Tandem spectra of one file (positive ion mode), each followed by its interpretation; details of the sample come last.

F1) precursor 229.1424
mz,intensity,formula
101.1090,2,
111.0771,6,
129.0846,37,
141.1470,4,
147.0156,45,
183.1124,3,
185.0904,2,
187.1158,5,
193.1512,13,
196.9917,7,
201.0462,3,
202.0855,3,
211.1338,100,C12H19O3+ loss of H2O
212.1108,6,
Assignment: Ion formula probably C12H21O4+. This scan alone may not settle the call. tR 625 s.

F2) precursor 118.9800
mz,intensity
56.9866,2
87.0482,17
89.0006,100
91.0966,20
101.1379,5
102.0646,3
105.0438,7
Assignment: Likely inorganic or metal-containing ion. This scan alone may not settle the call. tR 626 s.

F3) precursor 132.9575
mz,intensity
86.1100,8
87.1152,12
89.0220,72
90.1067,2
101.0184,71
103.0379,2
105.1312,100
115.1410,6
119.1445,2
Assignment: Likely inorganic or metal-containing ion. This scan alone may not settle the call. tR 626 s.

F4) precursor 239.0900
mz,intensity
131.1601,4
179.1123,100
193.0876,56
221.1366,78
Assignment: Ion formula probably C12H15O5+. This scan alone may not settle the call. Much of the strong signal is not assigned to this ion. tR 626 s.

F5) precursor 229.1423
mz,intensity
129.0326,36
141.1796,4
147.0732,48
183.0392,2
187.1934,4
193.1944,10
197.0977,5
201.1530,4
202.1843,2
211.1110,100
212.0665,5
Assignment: Ion formula probably C12H21O4+. This scan alone may not settle the call. Much of the strong signal is not assigned to this ion. tR 626 s.

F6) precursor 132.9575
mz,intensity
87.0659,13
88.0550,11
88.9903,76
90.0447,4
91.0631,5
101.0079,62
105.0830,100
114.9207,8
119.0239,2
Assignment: Likely inorganic or metal-containing ion. This scan alone may not settle the call. tR 627 s.

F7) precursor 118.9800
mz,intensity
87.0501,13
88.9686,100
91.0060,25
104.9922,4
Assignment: Likely inorganic or metal-containing ion. This scan alone may not settle the call. tR 627 s.

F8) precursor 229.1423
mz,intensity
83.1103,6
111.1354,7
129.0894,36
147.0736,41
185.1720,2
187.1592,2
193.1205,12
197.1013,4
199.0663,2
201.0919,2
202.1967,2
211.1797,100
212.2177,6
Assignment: Ion formula probably C12H21O4+. This scan alone may not settle the call. Much of the strong signal is not assigned to this ion. tR 627 s.

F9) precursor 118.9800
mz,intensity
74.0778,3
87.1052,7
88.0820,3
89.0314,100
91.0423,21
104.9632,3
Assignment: Likely inorganic or metal-containing ion. This scan alone may not settle the call. tR 628 s.

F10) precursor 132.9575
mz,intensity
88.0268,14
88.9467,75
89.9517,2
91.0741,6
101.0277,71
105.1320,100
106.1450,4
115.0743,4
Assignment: Likely inorganic or metal-containing ion. This scan alone may not settle the call. tR 628 s.

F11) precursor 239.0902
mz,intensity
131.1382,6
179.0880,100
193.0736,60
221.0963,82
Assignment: Ion formula probably C12H15O5+. This scan alone may not settle the call. Much of the strong signal is not assigned to this ion. tR 628 s.

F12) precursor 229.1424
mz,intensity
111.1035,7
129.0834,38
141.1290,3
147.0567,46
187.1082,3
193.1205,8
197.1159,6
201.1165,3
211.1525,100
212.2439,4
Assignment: Ion formula probably C12H21O4+. This scan alone may not settle the call. Much of the strong signal is not assigned to this ion. tR 628 s.

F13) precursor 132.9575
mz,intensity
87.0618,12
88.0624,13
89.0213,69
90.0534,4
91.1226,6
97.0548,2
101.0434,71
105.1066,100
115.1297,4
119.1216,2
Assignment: Likely inorganic or metal-containing ion. This scan alone may not settle the call. tR 629 s.

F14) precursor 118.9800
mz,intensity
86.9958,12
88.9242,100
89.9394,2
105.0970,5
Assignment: Likely inorganic or metal-containing ion. tR 629 s.

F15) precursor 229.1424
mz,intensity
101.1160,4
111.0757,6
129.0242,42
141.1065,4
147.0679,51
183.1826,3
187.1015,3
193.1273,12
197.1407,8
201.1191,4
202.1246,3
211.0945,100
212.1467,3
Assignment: Ion formula probably C12H21O4+. This scan alone may not settle the call. Much of the strong signal is not assigned to this ion. tR 630 s.

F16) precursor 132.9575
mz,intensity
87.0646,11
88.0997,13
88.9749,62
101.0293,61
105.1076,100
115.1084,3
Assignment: Likely inorganic or metal-containing ion. This scan alone may not settle the call. tR 630 s.

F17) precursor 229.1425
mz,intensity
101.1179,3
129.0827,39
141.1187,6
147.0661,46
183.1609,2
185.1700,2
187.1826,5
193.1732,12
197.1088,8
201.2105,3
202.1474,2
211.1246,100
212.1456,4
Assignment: Ion formula probably C12H21O4+. This scan alone may not settle the call. Much of the strong signal is not assigned to this ion. tR 631 s.

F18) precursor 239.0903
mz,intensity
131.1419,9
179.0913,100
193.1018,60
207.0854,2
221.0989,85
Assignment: Composition C12H15O5+; not identified further. This scan alone may not settle the call. Much of the strong signal is not assigned to this ion. tR 631 s.

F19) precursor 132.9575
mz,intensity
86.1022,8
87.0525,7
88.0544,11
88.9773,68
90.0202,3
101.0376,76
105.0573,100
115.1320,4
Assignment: Likely inorganic or metal-containing ion. This scan alone may not settle the call. tR 631 s.

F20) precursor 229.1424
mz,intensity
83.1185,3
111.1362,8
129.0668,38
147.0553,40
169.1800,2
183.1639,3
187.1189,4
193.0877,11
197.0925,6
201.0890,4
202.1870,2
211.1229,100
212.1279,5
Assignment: Ion formula probably C12H21O4+. This scan alone may not settle the call. Much of the strong signal is not assigned to this ion. tR 632 s.

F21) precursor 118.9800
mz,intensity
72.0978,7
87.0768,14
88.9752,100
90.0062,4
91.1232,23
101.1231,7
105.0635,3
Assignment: Likely inorganic or metal-containing ion. This scan alone may not settle the call. tR 632 s.

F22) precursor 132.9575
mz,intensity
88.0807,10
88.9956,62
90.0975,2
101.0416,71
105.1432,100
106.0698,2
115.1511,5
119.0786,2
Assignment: Likely inorganic or metal-containing ion. This scan alone may not settle the call. tR 632 s.

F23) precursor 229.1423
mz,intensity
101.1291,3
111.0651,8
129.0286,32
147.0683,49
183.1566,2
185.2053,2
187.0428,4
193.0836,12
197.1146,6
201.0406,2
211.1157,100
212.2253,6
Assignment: Ion formula probably C12H21O4+. This scan alone may not settle the call. Much of the strong signal is not assigned to this ion. tR 633 s.

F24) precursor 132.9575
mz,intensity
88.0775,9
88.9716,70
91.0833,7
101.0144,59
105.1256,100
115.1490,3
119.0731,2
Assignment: Likely inorganic or metal-containing ion. This scan alone may not settle the call. tR 633 s.

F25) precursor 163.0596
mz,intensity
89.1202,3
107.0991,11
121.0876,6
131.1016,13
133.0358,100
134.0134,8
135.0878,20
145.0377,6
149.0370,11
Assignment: Ion formula probably C6H11O5+. This scan alone may not settle the call. Much of the strong signal is not assigned to this ion. tR 633 s.

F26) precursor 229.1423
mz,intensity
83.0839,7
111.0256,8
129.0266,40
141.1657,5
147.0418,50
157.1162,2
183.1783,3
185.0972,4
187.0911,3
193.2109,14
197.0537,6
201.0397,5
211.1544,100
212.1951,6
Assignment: Ion formula probably C12H21O4+. This scan alone may not settle the call. Much of the strong signal is not assigned to this ion. tR 633 s.

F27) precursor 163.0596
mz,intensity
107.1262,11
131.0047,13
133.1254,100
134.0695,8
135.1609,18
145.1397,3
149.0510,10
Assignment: Ion formula probably C6H11O5+. This scan alone may not settle the call. Much of the strong signal is not assigned to this ion. tR 634 s.

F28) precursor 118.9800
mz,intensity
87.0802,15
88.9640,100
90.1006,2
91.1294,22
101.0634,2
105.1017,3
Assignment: Likely inorganic or metal-containing ion. This scan alone may not settle the call. tR 634 s.

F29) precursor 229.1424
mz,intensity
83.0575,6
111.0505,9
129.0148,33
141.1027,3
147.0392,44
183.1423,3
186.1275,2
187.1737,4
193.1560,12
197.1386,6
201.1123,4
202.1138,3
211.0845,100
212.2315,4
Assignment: Ion formula probably C12H21O4+. This scan alone may not settle the call. Much of the strong signal is not assigned to this ion. tR 634 s.

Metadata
Sample origin: Homo sapiens
MS platform: LTQ Orbitrap Velos (Thermo Scientific)
Run details: material: maternal plasma
Project: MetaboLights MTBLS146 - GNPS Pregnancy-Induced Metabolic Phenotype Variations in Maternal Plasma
